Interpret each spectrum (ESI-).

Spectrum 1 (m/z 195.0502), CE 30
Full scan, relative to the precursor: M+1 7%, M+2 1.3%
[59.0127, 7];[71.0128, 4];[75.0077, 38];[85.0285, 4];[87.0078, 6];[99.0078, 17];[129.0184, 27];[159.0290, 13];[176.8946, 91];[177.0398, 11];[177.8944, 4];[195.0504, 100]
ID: [M-H]- of C6H12O7; probably Gluconic acid, O=C(O)C(O)C(O)C(O)C(O)CO or a near isomer. tR 10.5 min.
Possible structures for C6H12O7 [M-H]- (probability): Gluconic acid, O=C(O)C(O)C(O)C(O)C(O)CO 0.86 | none of these 0.14
Peak formulas, by exact mass: 195.0504 precursor | 177.0398 C6H9O6- (H2O lost) | 159.0290 C6H7O5- (2 H2O lost) | 129.0184 C5H5O4- (CH6O3 lost) | 99.0078 C4H3O3- (C2H8O4 lost) | 87.0078 C3H3O3- | 85.0285 C4H5O2- | 75.0077 C2H3O3- | 71.0128 C3H3O2- | 59.0127 C2H3O2-

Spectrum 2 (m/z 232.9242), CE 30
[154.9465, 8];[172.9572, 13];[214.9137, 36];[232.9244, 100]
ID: Reads as inorganic or metal-containing ion. tR 10.5 min.

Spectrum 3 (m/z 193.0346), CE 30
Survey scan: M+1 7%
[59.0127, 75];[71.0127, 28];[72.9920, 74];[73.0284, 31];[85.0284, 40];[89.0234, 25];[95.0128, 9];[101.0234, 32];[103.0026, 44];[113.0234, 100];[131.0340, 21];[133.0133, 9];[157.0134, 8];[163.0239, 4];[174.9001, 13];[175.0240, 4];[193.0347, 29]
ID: [M-H]- of C6H10O7; a weak lead is 2,3,4,5-tetrahydroxy-6-oxohexanoic acid, O=CC(O)C(O)C(O)C(O)C(=O)O or something close to it. tR 10.5 min.
Possible structures for C6H10O7 [M-H]- (probability): 2,3,4,5-tetrahydroxy-6-oxohexanoic acid, O=CC(O)C(O)C(O)C(O)C(=O)O 0.63 | Glucuronic acid, O=C(O)C1OC(O)C(O)C(O)C1O 0.15 | 2,3,4-trihydroxy-3-(hydroxymethyl)-5-oxopentanoic acid, O=CC(O)C(O)(CO)C(O)C(=O)O 0.04 | none of these 0.18
Peak formulas, by exact mass: 193.0347 precursor | 175.0240 C6H7O6- (H2O lost) | 163.0239 C5H7O6- (CH2O lost) | 157.0134 C6H5O5- (2 H2O lost) | 133.0133 C4H5O5- (C2H4O2 lost) | 131.0340 C5H7O4- (CH2O3 lost) | 113.0234 C5H5O3- (CH4O4 lost) | 103.0026 C3H3O4- (C3H6O3 lost) | 101.0234 C4H5O3- (C2H4O4 lost) | 95.0128 C5H3O2- (CH6O5 lost) | 89.0234 C3H5O3- | 85.0284 C4H5O2- | 73.0284 C3H5O2- | 72.9920 C2HO3- | 71.0127 C3H3O2- | 59.0127 C2H3O2-

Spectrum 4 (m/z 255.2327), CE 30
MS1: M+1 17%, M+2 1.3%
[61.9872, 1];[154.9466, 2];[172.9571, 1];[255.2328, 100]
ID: The ion is C16H31O2-. May be an in-source fragment. tR 10.5 min.

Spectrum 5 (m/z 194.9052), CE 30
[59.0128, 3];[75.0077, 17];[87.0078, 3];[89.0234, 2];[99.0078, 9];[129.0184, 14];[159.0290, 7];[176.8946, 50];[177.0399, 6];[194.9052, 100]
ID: Reads as inorganic or metal-containing ion. This scan alone may not settle the call. tR 10.5 min.

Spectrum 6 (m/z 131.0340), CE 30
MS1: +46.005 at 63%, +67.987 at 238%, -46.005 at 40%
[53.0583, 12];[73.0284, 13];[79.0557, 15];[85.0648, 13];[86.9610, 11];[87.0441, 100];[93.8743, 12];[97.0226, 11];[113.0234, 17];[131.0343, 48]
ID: Mass differences fit H2O to 113.0234, CO2 to 87.0441. Formula: undetermined. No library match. tR 10.5 min.

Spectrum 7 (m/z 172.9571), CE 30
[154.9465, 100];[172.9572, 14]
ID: Reads as inorganic or metal-containing ion. tR 10.6 min.

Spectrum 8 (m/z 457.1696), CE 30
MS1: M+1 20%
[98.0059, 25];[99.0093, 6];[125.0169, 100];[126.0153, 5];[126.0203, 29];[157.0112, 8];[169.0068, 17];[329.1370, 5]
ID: Tentatively Ergothioneine, C[N+](C)(C)C(Cc1cnc([S-])[nH]1)C(=O)O (C9H15N3O2S, [2M-H]-). This ion alone may not settle the call. tR 10.6 min.
Peak formulas, by exact mass: 329.1370 C12H21N6O3S- | 169.0068 C6H5N2O2S- | 125.0169 C5H5N2S- | 98.0059 C4H4NS-

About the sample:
Sample origin: Mus musculus
MS platform: Thermo Q Exactive HF-X Orbitrap
Material: Liver
Method: HILIC negative mode
Genotype: hepatic Pptc7 knockout
Extract: acetonitrile/methanol/water 4/4/2
Treatment: fasting 18 h
Run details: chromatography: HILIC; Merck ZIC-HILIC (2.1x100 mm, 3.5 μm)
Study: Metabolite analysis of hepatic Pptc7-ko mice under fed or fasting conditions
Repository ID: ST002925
